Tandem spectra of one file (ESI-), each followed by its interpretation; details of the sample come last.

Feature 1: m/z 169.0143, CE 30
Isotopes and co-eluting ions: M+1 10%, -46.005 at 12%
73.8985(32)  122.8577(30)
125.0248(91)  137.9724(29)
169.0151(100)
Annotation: The ion is C7H5O5-. Retention time: 2.7 min.

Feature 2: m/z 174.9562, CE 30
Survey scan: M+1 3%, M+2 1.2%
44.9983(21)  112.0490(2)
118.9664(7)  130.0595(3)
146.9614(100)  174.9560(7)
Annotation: Reads as inorganic or metal-containing ion. A better scan would help confirm this. Retention time: 2.7 min.

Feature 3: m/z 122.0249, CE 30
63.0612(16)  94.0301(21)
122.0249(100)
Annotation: Ion C6H4NO2-, likely [M-H]- of C6H5NO2; structure open. A better scan would help confirm this. Retention time: 2.7 min.
Peak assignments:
122.0249 C6H4NO2- (precursor)
94.0301 C5H4NO- (CO lost)
Candidates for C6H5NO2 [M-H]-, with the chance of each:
5-iminocyclohex-3-ene-1,2-dione, N=C1C=CC(=O)C(=O)C1 0.14
2-oxo-1H-pyridine-3-carbaldehyde, O=Cc1ccc[nH]c1=O 0.04
6-nitrosocyclohexa-2,4-dien-1-one, O=NC1C=CC=CC1=O 0.03
1H-pyrrole-2,5-dicarbaldehyde, O=Cc1ccc(C=O)[nH]1 0.03
none of these 0.76

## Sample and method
Mass spectrometer: Thermo Orbitrap Exploris 120
This injection: method: negative ion mode; material: sterilized milk culture; treatment: thermophilic isolate inoculated, 55 C for 48 hours; strain: isolate ER1; group: thermophile; chromatography: Reversed phase; ACQUITY UPLC HSS T3 (150 x 2.1mm,1.8um)
Dataset: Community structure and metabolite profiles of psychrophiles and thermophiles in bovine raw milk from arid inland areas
